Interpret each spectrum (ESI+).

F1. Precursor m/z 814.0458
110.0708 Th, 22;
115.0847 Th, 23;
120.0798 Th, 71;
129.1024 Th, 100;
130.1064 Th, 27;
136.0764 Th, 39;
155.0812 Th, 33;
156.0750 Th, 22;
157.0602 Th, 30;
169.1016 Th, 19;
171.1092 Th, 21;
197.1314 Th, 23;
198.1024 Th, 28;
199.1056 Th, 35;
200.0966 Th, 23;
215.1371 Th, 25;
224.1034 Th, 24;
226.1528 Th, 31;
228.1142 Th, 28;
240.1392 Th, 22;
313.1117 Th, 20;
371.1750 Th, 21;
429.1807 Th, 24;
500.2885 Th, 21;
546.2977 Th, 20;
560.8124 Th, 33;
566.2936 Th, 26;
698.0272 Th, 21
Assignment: Fragments with one fitting formula: 169.1016 C13H13+, 136.0764 C8H10NO+. Commonly read as 136.0764 (tyrosine immonium), though other structures fit. Elutes at 372 s.

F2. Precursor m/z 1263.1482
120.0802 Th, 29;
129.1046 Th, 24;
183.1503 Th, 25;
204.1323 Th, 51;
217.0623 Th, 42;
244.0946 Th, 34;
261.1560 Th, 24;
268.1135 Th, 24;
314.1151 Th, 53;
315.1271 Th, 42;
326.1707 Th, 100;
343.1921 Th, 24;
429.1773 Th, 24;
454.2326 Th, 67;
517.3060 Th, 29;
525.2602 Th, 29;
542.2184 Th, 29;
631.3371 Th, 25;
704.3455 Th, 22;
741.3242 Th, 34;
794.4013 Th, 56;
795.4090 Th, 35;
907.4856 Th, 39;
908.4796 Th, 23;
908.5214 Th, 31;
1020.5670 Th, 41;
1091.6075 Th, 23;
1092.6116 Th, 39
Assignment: Fragments with one fitting formula: 120.0802 C8H10N+. Commonly read as 120.0802 (phenylalanine immonium), though other structures fit. Elutes at 463 s.

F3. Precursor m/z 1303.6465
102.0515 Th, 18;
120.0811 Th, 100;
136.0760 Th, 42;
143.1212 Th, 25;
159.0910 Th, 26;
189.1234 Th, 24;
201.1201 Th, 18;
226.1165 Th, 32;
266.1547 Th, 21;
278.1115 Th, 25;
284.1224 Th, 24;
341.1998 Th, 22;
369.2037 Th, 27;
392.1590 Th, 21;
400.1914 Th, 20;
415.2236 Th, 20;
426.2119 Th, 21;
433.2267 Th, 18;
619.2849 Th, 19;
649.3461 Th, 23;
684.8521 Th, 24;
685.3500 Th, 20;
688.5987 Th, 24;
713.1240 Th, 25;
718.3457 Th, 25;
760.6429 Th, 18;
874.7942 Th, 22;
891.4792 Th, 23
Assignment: Fragments with one fitting formula: 136.0760 C8H10NO+, 120.0811 C8H10N+. Commonly read as 136.0760 (tyrosine immonium), 120.0811 (phenylalanine immonium), though other structures fit. Elutes at 400 s.

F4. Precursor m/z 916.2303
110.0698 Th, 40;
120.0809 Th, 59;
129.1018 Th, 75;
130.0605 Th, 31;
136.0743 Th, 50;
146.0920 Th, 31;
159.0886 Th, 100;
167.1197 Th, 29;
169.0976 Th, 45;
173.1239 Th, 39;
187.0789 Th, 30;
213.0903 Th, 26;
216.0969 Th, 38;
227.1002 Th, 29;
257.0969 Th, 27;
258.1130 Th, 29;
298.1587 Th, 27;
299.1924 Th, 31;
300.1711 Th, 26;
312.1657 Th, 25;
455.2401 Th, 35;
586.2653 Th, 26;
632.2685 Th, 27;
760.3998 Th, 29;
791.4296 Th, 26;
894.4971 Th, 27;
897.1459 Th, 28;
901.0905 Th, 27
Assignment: Fragments with one fitting formula: 120.0809 C8H10N+. Commonly read as 120.0809 (phenylalanine immonium), though other structures fit. Elutes at 433 s.

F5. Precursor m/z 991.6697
104.1062 Th, 13 C5H14NO+;
110.0754 Th, 8;
120.0811 Th, 5 C8H10N+;
138.0522 Th, 5;
184.0726 Th, 15 C5H15NO4P+;
201.1024 Th, 5;
206.1061 Th, 5;
265.1431 Th, 5 C15H21O4+;
271.1800 Th, 6;
343.1406 Th, 5;
378.7449 Th, 6;
459.2632 Th, 9;
478.3294 Th, 10;
490.2447 Th, 5;
496.3351 Th, 100;
497.3424 Th, 22;
498.3457 Th, 7;
519.6552 Th, 5;
538.3349 Th, 6;
552.2817 Th, 6;
554.2665 Th, 5;
565.8102 Th, 5;
606.3189 Th, 6;
755.0450 Th, 5;
759.7664 Th, 5;
871.4716 Th, 5;
962.8354 Th, 5;
991.6653 Th, 15 C48H101N2O14P2+ (precursor)
Assignment: Ion formula C48H101N2O14P2+; adduct and structure open. This scan alone may not settle the call. Elutes at 521 s.

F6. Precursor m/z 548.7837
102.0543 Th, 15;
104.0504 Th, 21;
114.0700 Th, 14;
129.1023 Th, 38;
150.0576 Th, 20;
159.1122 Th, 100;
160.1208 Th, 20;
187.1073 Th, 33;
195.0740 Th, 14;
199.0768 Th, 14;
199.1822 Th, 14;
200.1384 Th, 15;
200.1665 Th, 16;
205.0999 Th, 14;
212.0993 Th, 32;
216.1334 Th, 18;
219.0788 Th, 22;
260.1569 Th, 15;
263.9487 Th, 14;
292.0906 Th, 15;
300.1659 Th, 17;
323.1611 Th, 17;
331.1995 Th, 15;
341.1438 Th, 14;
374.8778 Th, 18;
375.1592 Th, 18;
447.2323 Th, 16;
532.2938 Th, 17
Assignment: Fragments with one fitting formula: 104.0504 C7H6N+, 102.0543 C4H8NO2+. Elutes at 254 s.

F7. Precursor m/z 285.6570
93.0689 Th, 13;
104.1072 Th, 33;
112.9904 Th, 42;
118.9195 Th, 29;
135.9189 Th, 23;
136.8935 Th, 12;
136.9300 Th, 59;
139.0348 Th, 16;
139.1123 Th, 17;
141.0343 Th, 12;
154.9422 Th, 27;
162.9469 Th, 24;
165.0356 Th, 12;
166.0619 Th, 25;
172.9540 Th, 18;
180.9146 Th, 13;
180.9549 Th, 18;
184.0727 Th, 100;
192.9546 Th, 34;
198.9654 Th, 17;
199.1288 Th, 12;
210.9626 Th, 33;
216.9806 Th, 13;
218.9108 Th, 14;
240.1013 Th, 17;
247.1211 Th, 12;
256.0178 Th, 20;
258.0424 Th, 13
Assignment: Unknown. Elutes at 522 s.

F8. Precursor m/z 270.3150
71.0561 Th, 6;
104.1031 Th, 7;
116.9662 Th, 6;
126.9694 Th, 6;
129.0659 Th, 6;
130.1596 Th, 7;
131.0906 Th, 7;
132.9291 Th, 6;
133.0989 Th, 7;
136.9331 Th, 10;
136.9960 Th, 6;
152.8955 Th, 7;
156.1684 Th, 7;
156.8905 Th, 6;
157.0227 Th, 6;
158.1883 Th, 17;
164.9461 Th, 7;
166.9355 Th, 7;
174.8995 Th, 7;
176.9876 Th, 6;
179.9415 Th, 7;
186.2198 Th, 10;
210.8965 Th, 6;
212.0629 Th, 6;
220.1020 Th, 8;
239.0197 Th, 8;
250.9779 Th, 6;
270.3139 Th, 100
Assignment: Ion formula C18H40N+; adduct and structure open. Possibly formed in the source. Elutes at 504 s.

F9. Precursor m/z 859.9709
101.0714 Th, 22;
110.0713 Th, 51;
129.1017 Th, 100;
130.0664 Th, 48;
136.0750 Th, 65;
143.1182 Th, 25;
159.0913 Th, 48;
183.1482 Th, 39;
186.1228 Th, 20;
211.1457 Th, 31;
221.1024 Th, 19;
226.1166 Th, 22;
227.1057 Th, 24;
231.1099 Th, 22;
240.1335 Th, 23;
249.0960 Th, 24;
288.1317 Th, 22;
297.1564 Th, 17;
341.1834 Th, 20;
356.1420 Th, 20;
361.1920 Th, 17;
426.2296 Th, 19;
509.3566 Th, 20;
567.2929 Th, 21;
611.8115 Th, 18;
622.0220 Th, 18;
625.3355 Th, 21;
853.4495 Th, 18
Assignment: Fragments with one fitting formula: 143.1182 C7H15N2O+, 101.0714 C4H9N2O+. Elutes at 392 s.

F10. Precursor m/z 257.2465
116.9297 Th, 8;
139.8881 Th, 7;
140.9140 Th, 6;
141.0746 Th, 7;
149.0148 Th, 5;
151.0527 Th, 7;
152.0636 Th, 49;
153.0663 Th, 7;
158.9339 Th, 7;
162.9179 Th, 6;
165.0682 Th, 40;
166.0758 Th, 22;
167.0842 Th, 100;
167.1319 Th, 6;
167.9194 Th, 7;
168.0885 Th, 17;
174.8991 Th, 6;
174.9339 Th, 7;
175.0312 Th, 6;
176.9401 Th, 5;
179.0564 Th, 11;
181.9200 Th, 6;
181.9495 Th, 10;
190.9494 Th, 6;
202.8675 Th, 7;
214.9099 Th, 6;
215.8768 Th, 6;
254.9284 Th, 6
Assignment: Tentative composition C16H33O2+. Some main peaks are unassigned, so the spectrum may be mixed. Elutes at 316 s.

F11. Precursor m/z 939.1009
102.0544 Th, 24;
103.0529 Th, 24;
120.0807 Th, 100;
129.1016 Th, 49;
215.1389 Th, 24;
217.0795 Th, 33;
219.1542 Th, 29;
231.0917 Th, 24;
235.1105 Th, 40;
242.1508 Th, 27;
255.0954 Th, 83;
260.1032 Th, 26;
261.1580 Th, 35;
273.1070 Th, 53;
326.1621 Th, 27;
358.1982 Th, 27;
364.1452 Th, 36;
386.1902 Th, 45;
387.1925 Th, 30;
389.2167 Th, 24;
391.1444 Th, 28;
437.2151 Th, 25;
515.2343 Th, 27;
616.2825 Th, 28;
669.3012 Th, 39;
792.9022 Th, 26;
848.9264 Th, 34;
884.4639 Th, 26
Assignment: Fragments with one fitting formula: 120.0807 C8H10N+, 102.0544 C4H8NO2+. Commonly read as 120.0807 (phenylalanine immonium), though other structures fit. Elutes at 486 s.

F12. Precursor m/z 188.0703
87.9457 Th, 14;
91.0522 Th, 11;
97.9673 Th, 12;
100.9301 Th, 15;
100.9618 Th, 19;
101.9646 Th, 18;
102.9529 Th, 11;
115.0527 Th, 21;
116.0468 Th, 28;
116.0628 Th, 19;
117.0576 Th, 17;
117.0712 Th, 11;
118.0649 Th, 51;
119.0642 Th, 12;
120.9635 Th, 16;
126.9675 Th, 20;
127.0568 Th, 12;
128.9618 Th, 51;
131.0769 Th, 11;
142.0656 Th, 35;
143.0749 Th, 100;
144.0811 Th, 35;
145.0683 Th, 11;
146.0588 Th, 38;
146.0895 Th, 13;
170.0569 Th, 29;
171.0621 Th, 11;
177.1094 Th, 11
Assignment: Ion formula C11H10NO2+; adduct and structure open. Some main peaks are unassigned, so the spectrum may be mixed. Elutes at 55 s.

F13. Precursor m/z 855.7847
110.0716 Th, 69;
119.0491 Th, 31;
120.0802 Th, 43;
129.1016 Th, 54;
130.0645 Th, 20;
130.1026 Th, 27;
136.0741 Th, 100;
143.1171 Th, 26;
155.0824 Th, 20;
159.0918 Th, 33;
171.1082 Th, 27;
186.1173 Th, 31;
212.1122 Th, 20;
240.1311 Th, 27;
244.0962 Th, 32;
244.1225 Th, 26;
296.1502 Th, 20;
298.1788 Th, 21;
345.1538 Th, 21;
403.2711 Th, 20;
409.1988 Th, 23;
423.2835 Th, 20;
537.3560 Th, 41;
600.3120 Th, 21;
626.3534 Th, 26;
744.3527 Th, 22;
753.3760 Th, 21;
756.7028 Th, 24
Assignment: Fragments with one fitting formula: 130.0645 C9H8N+, 120.0802 C8H10N+. Commonly read as 130.0645 (indole methylene), 120.0802 (phenylalanine immonium), though other structures fit. Elutes at 394 s.

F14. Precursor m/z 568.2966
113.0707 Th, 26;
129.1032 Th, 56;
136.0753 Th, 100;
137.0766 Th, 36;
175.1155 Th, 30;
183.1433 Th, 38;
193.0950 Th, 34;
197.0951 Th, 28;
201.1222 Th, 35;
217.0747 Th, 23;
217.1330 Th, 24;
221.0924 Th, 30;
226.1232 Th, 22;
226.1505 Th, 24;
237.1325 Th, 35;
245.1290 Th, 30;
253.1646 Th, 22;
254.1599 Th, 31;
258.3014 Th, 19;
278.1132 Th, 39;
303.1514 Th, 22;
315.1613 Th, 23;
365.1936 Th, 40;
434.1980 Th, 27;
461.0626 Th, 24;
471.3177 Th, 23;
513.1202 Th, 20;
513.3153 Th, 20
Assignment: Fragments with one fitting formula: 129.1032 C6H13N2O+, 113.0707 C5H9N2O+. Elutes at 252 s.

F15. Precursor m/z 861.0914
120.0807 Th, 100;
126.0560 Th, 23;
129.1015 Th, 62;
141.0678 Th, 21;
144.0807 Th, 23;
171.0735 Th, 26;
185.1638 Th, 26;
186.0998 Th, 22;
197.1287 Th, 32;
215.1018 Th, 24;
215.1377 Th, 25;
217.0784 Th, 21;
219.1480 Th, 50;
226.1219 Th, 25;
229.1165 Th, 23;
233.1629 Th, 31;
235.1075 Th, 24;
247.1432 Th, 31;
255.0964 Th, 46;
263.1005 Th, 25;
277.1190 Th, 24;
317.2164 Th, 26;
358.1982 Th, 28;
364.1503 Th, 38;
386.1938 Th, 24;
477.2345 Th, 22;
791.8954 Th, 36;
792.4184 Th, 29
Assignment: Fragments with one fitting formula: 144.0807 C10H10N+, 120.0807 C8H10N+. Commonly read as 120.0807 (phenylalanine immonium), though other structures fit. Elutes at 481 s.

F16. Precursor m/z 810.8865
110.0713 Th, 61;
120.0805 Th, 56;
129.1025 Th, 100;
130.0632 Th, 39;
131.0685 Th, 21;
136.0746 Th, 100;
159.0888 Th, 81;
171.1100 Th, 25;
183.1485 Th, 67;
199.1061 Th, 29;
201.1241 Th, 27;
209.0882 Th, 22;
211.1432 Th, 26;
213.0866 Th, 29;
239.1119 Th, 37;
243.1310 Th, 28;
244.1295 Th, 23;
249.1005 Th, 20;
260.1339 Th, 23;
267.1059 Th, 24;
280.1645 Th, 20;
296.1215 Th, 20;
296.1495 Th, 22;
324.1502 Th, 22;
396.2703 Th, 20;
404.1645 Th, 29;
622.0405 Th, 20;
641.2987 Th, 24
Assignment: Fragments with one fitting formula: 120.0805 C8H10N+. Commonly read as 120.0805 (phenylalanine immonium), though other structures fit. Elutes at 391 s.

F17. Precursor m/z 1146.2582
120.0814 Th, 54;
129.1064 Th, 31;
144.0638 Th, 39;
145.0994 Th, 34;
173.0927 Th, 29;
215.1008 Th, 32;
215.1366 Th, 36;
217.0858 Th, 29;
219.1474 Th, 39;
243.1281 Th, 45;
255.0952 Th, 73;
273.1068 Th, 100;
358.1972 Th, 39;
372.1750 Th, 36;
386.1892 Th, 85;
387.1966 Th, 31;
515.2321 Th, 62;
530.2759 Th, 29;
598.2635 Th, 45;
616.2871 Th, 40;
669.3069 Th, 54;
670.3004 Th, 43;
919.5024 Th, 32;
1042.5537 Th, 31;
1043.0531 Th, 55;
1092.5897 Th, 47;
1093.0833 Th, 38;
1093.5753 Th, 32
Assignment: Fragments with one fitting formula: 120.0814 C8H10N+. Commonly read as 120.0814 (phenylalanine immonium), though other structures fit. Elutes at 480 s.

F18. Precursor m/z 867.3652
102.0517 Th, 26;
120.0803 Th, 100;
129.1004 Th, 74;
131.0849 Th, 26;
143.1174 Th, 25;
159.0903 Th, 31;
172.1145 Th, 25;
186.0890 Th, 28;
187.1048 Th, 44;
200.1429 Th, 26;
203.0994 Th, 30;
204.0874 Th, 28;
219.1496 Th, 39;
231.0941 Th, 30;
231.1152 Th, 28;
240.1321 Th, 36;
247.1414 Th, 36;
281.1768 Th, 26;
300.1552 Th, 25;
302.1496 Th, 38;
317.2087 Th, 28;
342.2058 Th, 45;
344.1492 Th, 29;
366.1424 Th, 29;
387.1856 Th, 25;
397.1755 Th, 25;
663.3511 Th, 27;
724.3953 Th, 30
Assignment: Fragments with one fitting formula: 131.0849 C10H11+, 120.0803 C8H10N+. Commonly read as 120.0803 (phenylalanine immonium), though other structures fit. Elutes at 472 s.

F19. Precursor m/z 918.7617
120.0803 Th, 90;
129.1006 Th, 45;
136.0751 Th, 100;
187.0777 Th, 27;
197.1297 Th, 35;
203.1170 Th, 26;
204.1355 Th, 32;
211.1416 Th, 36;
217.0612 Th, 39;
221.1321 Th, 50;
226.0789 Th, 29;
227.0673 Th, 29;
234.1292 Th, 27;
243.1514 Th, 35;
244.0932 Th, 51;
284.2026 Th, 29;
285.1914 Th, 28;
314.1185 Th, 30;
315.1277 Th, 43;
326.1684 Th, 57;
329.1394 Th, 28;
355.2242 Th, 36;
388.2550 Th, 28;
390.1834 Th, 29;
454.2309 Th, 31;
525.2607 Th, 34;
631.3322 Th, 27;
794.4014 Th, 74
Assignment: Fragments with one fitting formula: 120.0803 C8H10N+. Commonly read as 120.0803 (phenylalanine immonium), though other structures fit. Elutes at 479 s.

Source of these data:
Organism or sample type: Homo sapiens
Instrument: maXis
Material: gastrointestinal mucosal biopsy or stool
Method: aqueous extract, maXis
Title: Human dataset
